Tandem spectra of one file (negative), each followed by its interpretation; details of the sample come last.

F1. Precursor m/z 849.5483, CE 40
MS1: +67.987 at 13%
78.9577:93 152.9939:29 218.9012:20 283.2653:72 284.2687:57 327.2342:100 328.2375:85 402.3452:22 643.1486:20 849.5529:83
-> Tentative composition C47H79NO10P-. The selected precursor is its M+1 isotope peak. It comes off at 6.7 min.

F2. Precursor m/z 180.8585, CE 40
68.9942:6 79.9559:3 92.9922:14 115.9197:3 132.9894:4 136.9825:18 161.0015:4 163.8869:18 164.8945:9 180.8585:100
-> Likely inorganic or metal-containing ion. This scan alone may not settle the call. The spectrum may be mixed. It comes off at 12.9 min.

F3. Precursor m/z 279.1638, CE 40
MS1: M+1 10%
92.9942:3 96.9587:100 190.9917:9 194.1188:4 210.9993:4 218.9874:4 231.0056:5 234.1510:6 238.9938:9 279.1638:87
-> Likely formula C13H28O4S ([M-H]-, ion C13H27O4S-). It comes off at 17.8 min.

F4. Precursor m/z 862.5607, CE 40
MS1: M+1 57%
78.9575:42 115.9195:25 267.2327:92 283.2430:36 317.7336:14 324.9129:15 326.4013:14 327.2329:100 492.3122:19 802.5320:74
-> Tentative composition C48H81NO10P-. It comes off at 5.3 min.
Assigned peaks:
m/z 492.3122 C31H42NO4-
m/z 327.2329 C22H31O2-
m/z 283.2430 C21H31-
m/z 267.2327 C17H31O2-

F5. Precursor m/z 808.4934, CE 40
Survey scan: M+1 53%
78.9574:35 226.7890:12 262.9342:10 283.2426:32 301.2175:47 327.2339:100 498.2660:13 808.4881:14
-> Composition C47H71NO8P-; not identified further. It comes off at 4.2 min.

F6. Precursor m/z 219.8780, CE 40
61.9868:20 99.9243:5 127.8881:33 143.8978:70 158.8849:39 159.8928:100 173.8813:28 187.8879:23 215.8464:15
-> Likely inorganic or metal-containing ion. It comes off at 12.7 min.

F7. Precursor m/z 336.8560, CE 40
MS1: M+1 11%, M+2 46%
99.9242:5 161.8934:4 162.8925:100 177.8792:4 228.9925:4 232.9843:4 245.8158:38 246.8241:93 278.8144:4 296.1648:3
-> Likely inorganic or metal-containing ion. It comes off at 19.3 min.

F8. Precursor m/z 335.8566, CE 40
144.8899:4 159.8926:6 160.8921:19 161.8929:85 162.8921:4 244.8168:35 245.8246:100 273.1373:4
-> Likely inorganic or metal-containing ion. It comes off at 12.9 min.

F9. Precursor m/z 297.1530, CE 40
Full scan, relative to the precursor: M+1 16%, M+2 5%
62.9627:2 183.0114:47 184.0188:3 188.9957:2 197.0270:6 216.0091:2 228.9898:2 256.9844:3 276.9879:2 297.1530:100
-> Tentative formulas, best first: C16H25O3S- (score 0.33, explains 35%). It comes off at 5.1 min.

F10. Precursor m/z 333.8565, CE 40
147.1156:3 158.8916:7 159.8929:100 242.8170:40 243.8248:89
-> Likely inorganic or metal-containing ion. It comes off at 5.7 min.

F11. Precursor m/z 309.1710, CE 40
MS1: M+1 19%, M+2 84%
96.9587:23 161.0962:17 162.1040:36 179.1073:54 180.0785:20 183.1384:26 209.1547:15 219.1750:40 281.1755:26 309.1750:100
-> Losses from the precursor: CO to 281.1755. It comes off at 0.8 min.

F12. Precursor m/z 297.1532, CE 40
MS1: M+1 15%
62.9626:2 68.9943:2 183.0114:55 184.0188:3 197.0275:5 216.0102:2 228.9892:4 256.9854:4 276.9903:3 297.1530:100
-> Tentative composition C16H25O3S-. This spectrum alone may not be enough to confirm it. It comes off at 5.6 min.
Assigned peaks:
m/z 297.1530 C16H25O3S- precursor
m/z 197.0275 C9H9O3S-
m/z 183.0114 C8H7O3S-

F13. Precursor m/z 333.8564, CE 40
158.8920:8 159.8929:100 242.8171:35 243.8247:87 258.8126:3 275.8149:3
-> Likely inorganic or metal-containing ion. It comes off at 19.8 min.

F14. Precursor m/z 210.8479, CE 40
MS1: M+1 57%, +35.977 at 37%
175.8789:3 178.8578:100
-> Likely inorganic or metal-containing ion. It comes off at 18.8 min.

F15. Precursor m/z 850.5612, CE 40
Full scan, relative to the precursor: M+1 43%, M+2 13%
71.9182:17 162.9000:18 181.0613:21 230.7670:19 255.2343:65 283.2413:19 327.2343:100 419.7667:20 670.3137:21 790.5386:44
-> Tentative composition C47H81NO10P-. This spectrum alone may not be enough to confirm it. It comes off at 19.5 min.

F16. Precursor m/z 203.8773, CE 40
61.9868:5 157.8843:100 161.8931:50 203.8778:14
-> Likely inorganic or metal-containing ion. It comes off at 14.7 min.

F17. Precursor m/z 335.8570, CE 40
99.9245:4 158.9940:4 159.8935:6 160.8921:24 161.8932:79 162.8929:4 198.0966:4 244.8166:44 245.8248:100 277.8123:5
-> Likely inorganic or metal-containing ion. It comes off at 10.1 min.

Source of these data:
Organism: Mus musculus
MS platform: Thermo Q Exactive Plus Orbitrap
Preparation in this study: Heart tissue two-phase lipid extraction, dried and resuspended in acetonitrile/isopropanol/water. CSH C18 UHPLC, Q Exactive Plus, positive and negative ESI, full MS plus data-dependent MS/MS.
Sample: time: 8 weeks post-surgery; genotype: cardiomyocyte-specific Fgf21 knockout (aMHC-Cre); treatment: transverse aortic constriction; material: heart; method: negative ion mode, reversed phase C18
Dataset: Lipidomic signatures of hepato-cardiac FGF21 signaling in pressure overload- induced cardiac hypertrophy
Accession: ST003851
